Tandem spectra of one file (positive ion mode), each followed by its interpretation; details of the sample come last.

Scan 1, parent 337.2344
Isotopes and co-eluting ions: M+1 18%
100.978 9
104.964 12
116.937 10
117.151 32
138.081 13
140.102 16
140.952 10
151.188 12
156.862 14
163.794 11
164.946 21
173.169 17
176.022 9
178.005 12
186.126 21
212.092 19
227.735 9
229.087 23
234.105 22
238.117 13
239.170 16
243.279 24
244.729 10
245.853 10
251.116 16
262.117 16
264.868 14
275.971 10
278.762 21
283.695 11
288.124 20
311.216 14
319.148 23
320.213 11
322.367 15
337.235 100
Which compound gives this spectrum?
Ion formula probably C18H34NaO4+. This ion alone may not settle the call. Some main peaks are unassigned, so the spectrum may be mixed. Elutes at 9.6 min. Energy setting: 15.

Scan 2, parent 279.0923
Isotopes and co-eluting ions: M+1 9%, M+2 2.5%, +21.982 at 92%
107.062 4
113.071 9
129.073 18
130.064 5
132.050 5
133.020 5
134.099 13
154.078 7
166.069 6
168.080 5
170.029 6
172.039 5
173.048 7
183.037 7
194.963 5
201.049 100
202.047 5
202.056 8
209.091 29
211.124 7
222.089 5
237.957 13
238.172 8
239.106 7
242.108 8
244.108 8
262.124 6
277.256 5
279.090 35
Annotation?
Ion formula C18H16OP+; adduct and structure open. Some main peaks are unassigned, so the spectrum may be mixed. Elutes at 9.6 min. Energy setting: 15.

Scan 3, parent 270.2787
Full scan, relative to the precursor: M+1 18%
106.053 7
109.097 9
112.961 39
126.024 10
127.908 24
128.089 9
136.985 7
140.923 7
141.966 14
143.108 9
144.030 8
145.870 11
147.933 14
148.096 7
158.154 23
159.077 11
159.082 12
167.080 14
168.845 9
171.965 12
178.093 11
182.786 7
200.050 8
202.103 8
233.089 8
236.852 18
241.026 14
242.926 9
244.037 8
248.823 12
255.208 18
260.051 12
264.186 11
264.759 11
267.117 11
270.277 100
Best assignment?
Ion formula C17H36NO+; adduct and structure open. This scan alone may not settle the call. Some main peaks are unassigned, so the spectrum may be mixed. Elutes at 9.6 min. Energy setting: 15.

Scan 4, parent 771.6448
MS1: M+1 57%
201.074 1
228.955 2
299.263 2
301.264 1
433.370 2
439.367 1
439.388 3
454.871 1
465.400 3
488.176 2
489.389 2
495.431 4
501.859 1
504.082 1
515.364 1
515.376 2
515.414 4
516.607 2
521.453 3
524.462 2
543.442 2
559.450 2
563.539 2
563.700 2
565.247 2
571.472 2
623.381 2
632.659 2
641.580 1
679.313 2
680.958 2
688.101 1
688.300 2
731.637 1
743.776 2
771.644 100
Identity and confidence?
Ion formula probably C47H88NaO6+. The call may need more than this one scan. Elutes at 9.9 min. Energy setting: 15.

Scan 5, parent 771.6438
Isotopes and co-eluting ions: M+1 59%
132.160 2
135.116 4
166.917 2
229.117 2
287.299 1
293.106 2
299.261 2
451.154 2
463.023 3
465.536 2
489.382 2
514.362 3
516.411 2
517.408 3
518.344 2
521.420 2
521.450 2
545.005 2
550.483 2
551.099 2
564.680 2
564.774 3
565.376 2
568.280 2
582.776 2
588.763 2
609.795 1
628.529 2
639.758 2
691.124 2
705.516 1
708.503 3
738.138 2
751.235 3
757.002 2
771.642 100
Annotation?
Ion formula probably C47H88NaO6+. This ion alone may not settle the call. Elutes at 10.5 min. Energy setting: 15.

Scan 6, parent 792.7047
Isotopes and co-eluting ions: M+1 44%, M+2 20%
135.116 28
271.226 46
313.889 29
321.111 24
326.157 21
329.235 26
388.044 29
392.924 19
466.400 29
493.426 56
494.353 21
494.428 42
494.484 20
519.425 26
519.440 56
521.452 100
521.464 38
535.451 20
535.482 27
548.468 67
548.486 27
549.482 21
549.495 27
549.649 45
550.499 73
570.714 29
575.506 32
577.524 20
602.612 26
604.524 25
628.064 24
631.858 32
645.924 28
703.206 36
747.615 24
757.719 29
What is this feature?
Ion formula probably C49H94NO6+. Elutes at 10.6 min. Energy setting: 15.

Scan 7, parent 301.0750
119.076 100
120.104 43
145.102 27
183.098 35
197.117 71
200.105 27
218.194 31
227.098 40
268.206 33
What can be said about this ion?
Ion formula C18H15NaOP+; adduct and structure open. This ion alone may not settle the call. Some main peaks are unassigned, so the spectrum may be mixed. The spectrum may be mixed. Elutes at 10.7 min. Energy setting: 15.

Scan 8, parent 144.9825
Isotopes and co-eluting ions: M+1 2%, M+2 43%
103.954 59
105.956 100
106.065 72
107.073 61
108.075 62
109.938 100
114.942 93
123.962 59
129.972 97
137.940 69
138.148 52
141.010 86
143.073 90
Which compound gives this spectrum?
Ion formula probably C5H2N2NaS+. This scan alone may not settle the call. Some main peaks are unassigned, so the spectrum may be mixed. Elutes at 10.7 min. Energy setting: 15.

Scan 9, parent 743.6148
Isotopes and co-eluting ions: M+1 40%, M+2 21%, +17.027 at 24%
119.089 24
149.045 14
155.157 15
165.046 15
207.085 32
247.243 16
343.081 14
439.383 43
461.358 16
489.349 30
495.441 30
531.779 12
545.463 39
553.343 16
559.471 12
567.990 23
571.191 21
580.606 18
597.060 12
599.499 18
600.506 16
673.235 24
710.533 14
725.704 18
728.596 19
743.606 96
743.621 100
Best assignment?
Ion formula probably C45H84NaO6+. Elutes at 10.8 min. Energy setting: 15.

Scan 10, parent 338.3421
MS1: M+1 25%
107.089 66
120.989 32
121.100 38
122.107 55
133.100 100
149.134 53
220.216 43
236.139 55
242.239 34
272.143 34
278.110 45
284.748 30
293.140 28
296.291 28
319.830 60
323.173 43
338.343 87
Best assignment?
Ion formula probably C22H44NO+. This scan alone may not settle the call. Some main peaks are unassigned, so the spectrum may be mixed. Elutes at 10.8 min. Energy setting: 15.

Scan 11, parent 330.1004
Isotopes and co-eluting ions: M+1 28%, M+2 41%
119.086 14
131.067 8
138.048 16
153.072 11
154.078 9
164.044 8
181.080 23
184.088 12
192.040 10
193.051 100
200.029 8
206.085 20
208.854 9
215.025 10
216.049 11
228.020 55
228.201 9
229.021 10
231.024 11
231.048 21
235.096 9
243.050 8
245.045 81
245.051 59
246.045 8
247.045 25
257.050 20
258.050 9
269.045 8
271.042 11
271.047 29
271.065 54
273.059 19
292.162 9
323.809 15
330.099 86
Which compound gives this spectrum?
Small ions: 119.086 C9H11+. No confident formula. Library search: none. Elutes at 10.8 min. Energy setting: 15.

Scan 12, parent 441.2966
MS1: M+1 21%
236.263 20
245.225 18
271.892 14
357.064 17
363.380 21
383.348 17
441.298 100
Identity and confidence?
Ion formula probably C26H42NaO4+. This ion alone may not settle the call. Elutes at 11.0 min. Energy setting: 15.

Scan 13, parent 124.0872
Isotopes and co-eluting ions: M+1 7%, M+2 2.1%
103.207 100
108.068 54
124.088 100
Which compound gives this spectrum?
Ion formula C6H10N3+; adduct and structure open. This scan alone may not settle the call. Elutes at 11.1 min. Energy setting: 15.

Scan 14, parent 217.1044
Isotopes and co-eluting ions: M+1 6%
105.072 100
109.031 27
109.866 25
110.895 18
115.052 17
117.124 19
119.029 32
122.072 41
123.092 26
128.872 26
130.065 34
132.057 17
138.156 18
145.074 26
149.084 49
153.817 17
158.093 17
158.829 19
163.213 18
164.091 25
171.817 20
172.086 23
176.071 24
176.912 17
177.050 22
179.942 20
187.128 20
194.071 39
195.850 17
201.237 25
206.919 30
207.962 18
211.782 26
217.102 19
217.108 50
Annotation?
Small ions: 123.092 C7H11N2+. No confident formula. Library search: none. Elutes at 11.3 min. Energy setting: 15.

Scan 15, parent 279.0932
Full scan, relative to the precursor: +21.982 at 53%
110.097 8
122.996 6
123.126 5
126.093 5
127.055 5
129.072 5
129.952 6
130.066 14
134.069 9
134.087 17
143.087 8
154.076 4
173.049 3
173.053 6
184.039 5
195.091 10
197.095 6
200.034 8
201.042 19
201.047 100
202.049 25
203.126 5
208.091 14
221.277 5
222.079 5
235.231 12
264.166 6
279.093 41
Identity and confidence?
Ion formula C18H16OP+; adduct and structure open. This scan alone may not settle the call. Elutes at 11.3 min. Energy setting: 15.

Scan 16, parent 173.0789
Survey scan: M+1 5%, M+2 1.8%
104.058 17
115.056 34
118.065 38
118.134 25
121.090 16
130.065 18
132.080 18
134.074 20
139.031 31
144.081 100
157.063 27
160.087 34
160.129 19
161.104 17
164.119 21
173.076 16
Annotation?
No confident formula. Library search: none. Elutes at 11.4 min. Energy setting: 15.

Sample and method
Acquired on: Waters SYNAPT G2-S
